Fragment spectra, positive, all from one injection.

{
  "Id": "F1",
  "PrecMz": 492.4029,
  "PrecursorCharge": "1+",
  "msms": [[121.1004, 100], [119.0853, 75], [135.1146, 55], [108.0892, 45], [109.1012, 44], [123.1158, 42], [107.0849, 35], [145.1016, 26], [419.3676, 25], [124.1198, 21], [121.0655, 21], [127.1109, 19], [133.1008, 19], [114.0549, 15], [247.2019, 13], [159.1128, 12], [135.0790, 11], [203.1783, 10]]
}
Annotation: Ion formula probably C30H54NO4+. tR 903 s.
Annotated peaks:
  203.1783 C15H23+
  145.1016 C11H13+
  135.0790 C9H11O+
  127.1109 C8H15O+
  123.1158 C9H15+
  121.0655 C8H9O+
  119.0853 C9H11+
  114.0549 C5H8NO2+
  109.1012 C8H13+
  107.0849 C8H11+

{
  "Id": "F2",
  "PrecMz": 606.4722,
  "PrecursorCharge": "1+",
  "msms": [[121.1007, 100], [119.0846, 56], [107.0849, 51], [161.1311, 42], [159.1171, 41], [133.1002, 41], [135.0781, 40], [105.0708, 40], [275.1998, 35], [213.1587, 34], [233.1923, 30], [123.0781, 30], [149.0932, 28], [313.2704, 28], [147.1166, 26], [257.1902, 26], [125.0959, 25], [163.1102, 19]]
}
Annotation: Fragments with one fitting formula: 159.1171 C12H15+, 147.1166 C11H15+. No formula scored well. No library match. tR 904 s.

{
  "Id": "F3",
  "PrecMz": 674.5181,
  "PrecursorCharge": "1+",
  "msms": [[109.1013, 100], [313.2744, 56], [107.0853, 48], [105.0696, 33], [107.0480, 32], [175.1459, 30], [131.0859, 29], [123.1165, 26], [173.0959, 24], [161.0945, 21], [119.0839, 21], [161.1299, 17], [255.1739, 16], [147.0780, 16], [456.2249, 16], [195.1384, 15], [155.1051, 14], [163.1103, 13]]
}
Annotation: Fragments with one fitting formula: 131.0859 C10H11+, 123.1165 C9H15+, 109.1013 C8H13+, 107.0853 C8H11+, 105.0696 C8H9+. No formula scored well. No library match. tR 904 s.

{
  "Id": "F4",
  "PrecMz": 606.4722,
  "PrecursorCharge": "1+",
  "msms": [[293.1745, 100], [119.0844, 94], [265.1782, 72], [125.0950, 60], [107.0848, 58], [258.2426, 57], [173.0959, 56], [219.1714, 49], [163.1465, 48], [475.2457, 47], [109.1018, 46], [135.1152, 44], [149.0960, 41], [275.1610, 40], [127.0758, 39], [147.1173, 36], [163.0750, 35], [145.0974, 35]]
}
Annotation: Ion formula probably C36H64NO6+. tR 905 s.
Annotated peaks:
  293.1745 C17H25O4+
  275.1610 C17H23O3+
  265.1782 C16H25O3+
  258.2426 C15H32NO2+
  173.0959 C12H13O+
  163.1465 C12H19+
  163.0750 C10H11O2+
  149.0960 C10H13O+
  147.1173 C11H15+
  135.1152 C10H15+
  127.0758 C7H11O2+
  125.0950 C8H13O+
  119.0844 C9H11+
  109.1018 C8H13+
  107.0848 C8H11+

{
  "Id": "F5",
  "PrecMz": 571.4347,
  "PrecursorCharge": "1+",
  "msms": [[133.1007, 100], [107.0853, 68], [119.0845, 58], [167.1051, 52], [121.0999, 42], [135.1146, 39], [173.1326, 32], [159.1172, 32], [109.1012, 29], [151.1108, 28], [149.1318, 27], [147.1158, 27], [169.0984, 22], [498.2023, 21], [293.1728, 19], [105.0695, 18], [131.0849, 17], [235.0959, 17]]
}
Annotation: Fragments with one fitting formula: 173.1326 C13H17+, 159.1172 C12H15+, 149.1318 C11H17+, 131.0849 C10H11+, 109.1012 C8H13+, 107.0853 C8H11+, 105.0695 C8H9+. No formula scored well. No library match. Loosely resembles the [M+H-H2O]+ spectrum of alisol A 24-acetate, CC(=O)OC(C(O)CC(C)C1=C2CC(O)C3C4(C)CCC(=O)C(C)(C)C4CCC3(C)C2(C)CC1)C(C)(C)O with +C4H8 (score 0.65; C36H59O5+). tR 905 s.

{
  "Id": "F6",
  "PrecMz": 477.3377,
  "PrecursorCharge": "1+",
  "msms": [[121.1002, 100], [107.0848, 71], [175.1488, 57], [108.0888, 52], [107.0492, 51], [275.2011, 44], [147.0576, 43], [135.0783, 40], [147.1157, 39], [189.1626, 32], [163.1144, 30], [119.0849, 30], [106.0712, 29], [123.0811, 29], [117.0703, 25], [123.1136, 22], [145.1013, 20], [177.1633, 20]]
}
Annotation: Ion formula probably C30H46NaO3+. This ion alone may not settle the call. tR 906 s.
Annotated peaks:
  275.2011 C18H27O2+
  189.1626 C14H21+
  177.1633 C13H21+
  175.1488 C13H19+
  147.1157 C11H15+
  145.1013 C11H13+
  135.0783 C7H12NaO+
  123.0811 C8H11O+
  119.0849 C9H11+
  117.0703 C9H9+
  107.0848 C8H11+
  107.0492 C7H7O+

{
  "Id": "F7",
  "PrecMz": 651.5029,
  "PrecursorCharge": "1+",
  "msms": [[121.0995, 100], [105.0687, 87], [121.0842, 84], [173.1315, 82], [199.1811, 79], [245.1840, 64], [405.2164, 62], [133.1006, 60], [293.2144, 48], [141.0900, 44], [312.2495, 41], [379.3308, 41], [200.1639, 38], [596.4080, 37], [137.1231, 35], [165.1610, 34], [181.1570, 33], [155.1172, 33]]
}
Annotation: Fragments with one fitting formula: 121.0842 C5H13O3+. No formula scored well. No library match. tR 907 s.

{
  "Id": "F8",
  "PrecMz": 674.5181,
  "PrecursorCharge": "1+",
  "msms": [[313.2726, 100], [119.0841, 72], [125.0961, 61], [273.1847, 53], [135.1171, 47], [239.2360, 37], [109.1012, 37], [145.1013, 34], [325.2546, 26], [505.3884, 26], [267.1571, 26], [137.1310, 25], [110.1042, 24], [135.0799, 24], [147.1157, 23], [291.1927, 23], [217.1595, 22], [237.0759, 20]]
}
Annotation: Fragments with one fitting formula: 145.1013 C11H13+, 135.1171 C10H15+, 109.1012 C8H13+. No formula scored well. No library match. tR 909 s.

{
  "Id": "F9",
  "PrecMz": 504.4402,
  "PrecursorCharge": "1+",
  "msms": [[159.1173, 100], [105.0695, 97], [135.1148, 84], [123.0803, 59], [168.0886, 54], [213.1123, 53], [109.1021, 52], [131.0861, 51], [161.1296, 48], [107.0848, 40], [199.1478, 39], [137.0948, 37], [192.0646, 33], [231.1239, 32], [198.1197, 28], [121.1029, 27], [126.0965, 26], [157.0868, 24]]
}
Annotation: Fragments with one fitting formula: 159.1173 C12H15+, 131.0861 C10H11+, 109.1021 C8H13+, 105.0695 C8H9+. No formula scored well. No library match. tR 911 s.

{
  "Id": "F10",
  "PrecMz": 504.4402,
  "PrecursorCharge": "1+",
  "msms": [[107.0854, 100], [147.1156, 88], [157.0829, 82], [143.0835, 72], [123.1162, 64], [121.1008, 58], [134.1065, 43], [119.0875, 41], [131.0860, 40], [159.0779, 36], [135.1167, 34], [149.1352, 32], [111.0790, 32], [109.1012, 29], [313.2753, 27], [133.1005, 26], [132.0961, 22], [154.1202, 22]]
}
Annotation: Fragments with one fitting formula: 135.1167 C10H15+, 131.0860 C10H11+, 123.1162 C9H15+, 109.1012 C8H13+, 107.0854 C8H11+. No formula scored well. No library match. tR 911 s.

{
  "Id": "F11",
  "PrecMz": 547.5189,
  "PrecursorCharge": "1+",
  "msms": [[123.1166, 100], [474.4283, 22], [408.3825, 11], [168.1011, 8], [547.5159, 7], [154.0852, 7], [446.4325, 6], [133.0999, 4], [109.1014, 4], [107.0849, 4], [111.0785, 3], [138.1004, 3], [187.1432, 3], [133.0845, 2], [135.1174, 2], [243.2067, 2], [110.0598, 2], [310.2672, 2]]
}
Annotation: Ion formula probably C35H67N2O2+. tR 916 s.
Annotated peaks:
  547.5159 C35H67N2O2+ (precursor)
  474.4283 C31H56NO2+ (loss of C4H11N)
  446.4325 C30H56NO+ (loss of C5H11NO)
  408.3825 C26H50NO2+ (loss of C9H17N)
  168.1011 C9H14NO2+
  154.0852 C8H12NO2+
  123.1166 C9H15+

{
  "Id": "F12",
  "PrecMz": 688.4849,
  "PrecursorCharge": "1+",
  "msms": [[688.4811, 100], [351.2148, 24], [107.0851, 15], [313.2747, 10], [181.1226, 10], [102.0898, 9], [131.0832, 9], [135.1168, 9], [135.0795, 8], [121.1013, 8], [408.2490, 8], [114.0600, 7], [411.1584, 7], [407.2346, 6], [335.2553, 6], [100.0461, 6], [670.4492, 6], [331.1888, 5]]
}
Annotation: Fragments with one fitting formula: 135.1168 C10H15+, 107.0851 C8H11+. Candidate ion formulas, none certain: C35H72NNaO8P+ (87% of fragment height). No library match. tR 918 s.

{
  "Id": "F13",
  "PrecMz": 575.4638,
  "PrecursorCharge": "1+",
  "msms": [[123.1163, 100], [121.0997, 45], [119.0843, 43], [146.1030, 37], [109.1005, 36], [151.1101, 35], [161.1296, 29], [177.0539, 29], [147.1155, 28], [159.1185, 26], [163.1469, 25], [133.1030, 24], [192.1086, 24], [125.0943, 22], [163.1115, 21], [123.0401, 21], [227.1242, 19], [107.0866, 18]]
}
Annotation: Fragments with one fitting formula: 123.1163 C9H15+, 107.0866 C8H11+. No formula scored well. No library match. tR 920 s.

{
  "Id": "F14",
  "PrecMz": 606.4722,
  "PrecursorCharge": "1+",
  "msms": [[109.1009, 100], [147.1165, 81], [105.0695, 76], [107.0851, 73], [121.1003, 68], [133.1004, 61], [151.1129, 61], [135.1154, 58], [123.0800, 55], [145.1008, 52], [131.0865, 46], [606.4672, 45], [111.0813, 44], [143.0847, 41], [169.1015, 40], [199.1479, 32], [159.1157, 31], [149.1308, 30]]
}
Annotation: Ion formula probably C36H64NO6+. tR 921 s.
Annotated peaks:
  606.4672 C36H64NO6+ (precursor)
  199.1479 C15H19+
  169.1015 C13H13+
  159.1157 C12H15+
  149.1308 C11H17+
  147.1165 C11H15+
  145.1008 C11H13+
  143.0847 C11H11+
  135.1154 C10H15+
  123.0800 C8H11O+
  111.0813 C7H11O+
  109.1009 C8H13+
  107.0851 C8H11+
  105.0695 C8H9+

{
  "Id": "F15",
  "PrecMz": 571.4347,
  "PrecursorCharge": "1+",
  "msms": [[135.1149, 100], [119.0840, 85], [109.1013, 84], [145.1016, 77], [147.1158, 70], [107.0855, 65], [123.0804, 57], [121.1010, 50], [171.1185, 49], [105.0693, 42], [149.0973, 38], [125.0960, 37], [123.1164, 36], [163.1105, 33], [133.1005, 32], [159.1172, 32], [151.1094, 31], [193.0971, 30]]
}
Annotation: Ion formula probably C36H59O5+. This scan alone may not settle the call. tR 921 s.
Annotated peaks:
  163.1105 C11H15O+
  159.1172 C12H15+
  147.1158 C11H15+
  145.1016 C11H13+
  125.0960 C8H13O+
  123.1164 C9H15+
  123.0804 C8H11O+
  119.0840 C9H11+
  109.1013 C8H13+
  107.0855 C8H11+
  105.0693 C8H9+

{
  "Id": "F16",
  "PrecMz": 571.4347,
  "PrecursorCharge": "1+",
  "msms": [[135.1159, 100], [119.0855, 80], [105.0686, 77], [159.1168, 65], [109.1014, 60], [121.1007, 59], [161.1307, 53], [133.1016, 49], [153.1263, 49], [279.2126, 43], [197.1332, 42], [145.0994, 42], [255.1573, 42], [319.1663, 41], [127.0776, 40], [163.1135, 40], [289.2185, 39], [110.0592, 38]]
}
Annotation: Ion formula probably C36H59O5+. This scan alone may not settle the call. tR 922 s.
Annotated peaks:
  255.1573 C14H23O4+
  197.1332 C15H17+
  161.1307 C12H17+
  159.1168 C12H15+
  153.1263 C10H17O+
  145.0994 C11H13+
  135.1159 C10H15+
  119.0855 C9H11+
  109.1014 C8H13+
  105.0686 C8H9+

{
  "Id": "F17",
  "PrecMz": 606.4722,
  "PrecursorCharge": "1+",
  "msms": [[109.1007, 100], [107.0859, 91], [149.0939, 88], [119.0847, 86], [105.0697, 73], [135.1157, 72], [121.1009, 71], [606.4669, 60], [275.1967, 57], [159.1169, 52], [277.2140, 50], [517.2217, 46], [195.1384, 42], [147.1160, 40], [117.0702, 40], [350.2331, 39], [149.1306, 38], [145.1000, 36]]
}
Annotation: Ion formula probably C36H64NO6+. tR 922 s.
Annotated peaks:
  606.4669 C36H64NO6+ (precursor)
  350.2331 C20H32NO4+
  277.2140 C18H29O2+
  195.1384 C12H19O2+
  159.1169 C12H15+
  149.1306 C11H17+
  147.1160 C11H15+
  145.1000 C11H13+
  135.1157 C10H15+
  119.0847 C9H11+
  117.0702 C9H9+
  109.1007 C8H13+
  107.0859 C8H11+
  105.0697 C8H9+

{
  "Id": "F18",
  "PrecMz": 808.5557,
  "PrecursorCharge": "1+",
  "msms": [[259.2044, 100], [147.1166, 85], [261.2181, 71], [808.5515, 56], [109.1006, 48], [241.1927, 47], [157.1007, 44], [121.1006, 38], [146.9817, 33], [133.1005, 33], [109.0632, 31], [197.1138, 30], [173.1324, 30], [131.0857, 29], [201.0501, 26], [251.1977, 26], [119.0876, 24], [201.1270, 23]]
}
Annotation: Ion formula probably C45H78NO11+. This ion alone may not settle the call. tR 923 s.
Annotated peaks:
  808.5515 C45H78NO11+ (precursor)
  261.2181 C18H29O+
  259.2044 C18H27O+
  251.1977 C16H27O2+
  241.1927 C18H25+
  201.1270 C14H17O+
  173.1324 C13H17+
  157.1007 C12H13+
  147.1166 C11H15+
  131.0857 C10H11+
  109.1006 C8H13+
  109.0632 C7H9O+

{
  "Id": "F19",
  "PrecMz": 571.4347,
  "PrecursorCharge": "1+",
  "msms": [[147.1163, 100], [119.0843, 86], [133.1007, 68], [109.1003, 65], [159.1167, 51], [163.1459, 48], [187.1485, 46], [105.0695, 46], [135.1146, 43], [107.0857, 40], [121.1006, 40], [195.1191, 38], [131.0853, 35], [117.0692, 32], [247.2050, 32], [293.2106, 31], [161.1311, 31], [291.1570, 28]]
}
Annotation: Fragments with one fitting formula: 159.1167 C12H15+, 147.1163 C11H15+, 131.0853 C10H11+, 107.0857 C8H11+, 105.0695 C8H9+. No formula scored well. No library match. tR 923 s.

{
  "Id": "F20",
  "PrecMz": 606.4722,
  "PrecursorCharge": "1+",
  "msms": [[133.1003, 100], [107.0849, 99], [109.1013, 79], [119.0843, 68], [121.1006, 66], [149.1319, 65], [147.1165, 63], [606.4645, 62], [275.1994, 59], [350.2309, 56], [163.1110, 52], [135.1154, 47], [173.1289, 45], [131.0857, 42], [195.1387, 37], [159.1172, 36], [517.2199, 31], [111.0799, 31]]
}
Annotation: Ion formula probably C36H64NO6+. tR 923 s.
Annotated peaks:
  606.4645 C36H64NO6+ (precursor)
  350.2309 C20H32NO4+
  275.1994 C18H27O2+
  195.1387 C12H19O2+
  163.1110 C11H15O+
  159.1172 C12H15+
  149.1319 C11H17+
  147.1165 C11H15+
  135.1154 C10H15+
  131.0857 C10H11+
  119.0843 C9H11+
  111.0799 C7H11O+
  109.1013 C8H13+
  107.0849 C8H11+

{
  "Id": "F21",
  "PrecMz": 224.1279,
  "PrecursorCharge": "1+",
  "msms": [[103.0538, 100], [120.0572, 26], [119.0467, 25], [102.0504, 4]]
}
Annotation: The ion is C12H18NO3+. This scan alone may not settle the call. tR 925 s.
Annotated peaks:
  103.0538 C8H7+ (loss of C4H11NO3)

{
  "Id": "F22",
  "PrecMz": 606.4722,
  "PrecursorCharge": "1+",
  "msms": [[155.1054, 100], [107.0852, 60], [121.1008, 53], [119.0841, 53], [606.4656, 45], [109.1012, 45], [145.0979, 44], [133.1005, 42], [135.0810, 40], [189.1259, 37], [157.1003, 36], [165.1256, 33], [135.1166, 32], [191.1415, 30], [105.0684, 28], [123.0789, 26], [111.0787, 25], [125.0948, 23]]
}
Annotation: Ion formula probably C36H64NO6+. This scan alone may not settle the call. tR 925 s.
Annotated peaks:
  606.4656 C36H64NO6+ (precursor)
  191.1415 C13H19O+
  189.1259 C13H17O+
  165.1256 C11H17O+
  157.1003 C12H13+
  155.1054 C9H15O2+
  135.1166 C10H15+
  135.0810 C9H11O+
  125.0948 C8H13O+
  123.0789 C8H11O+
  119.0841 C9H11+
  111.0787 C7H11O+
  109.1012 C8H13+
  107.0852 C8H11+
  105.0684 C8H9+

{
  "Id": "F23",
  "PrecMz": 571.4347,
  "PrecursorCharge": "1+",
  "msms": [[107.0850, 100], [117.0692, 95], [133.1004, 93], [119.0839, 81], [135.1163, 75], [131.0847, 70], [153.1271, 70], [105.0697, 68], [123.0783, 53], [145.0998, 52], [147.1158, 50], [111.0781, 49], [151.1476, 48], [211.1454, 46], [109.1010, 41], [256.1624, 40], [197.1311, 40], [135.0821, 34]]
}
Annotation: Ion formula probably C36H59O5+. tR 925 s.
Annotated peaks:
  197.1311 C15H17+
  153.1271 C10H17O+
  151.1476 C11H19+
  147.1158 C11H15+
  145.0998 C11H13+
  135.1163 C10H15+
  131.0847 C10H11+
  119.0839 C9H11+
  117.0692 C9H9+
  109.1010 C8H13+
  107.0850 C8H11+
  105.0697 C8H9+

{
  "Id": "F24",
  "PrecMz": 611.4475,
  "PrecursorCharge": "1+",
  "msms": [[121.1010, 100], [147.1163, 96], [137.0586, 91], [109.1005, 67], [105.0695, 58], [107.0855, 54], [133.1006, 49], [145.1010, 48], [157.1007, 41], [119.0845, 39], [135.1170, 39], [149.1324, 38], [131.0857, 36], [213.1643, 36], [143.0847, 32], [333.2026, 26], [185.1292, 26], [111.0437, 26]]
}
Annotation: Fragments with one fitting formula: 157.1007 C12H13+, 149.1324 C11H17+, 147.1163 C11H15+, 145.1010 C11H13+, 135.1170 C10H15+, 131.0857 C10H11+, 107.0855 C8H11+, 105.0695 C8H9+. Candidate ion formulas, none certain: C42H59O3+ (92% of fragment height); C30H63N2O10+ (100% of fragment height); C35H63O8+ (96% of fragment height). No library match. tR 928 s.

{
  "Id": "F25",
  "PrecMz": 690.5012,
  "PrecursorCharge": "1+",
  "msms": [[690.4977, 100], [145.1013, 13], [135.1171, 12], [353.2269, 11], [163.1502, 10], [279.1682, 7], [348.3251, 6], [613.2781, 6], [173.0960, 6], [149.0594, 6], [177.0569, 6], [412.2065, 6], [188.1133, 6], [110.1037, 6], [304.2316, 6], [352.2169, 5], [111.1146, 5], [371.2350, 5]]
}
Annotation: Fragments with one fitting formula: 145.1013 C11H13+, 135.1171 C10H15+. No formula scored well. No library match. tR 928 s.

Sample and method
Organism: Oldenlandia diffusa
MS platform: 6545 Q-TOF LC/MS
Preparation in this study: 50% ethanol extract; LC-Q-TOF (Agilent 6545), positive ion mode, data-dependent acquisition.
Study design: Herbal medicine extract of Oldenlandia diffusa (BHSSC) was prepared with 50% ethanol and profiled by LC-Q-TOF in positive ion mode. Five replicate data-dependent acquisition runs are provided with no comparison groups.
Material: herbal medicine (traditional Chinese medicine) extract
Extract: 50% ethanol
Dataset: TCM BHSSC 50% EtOH extract Positive ion data
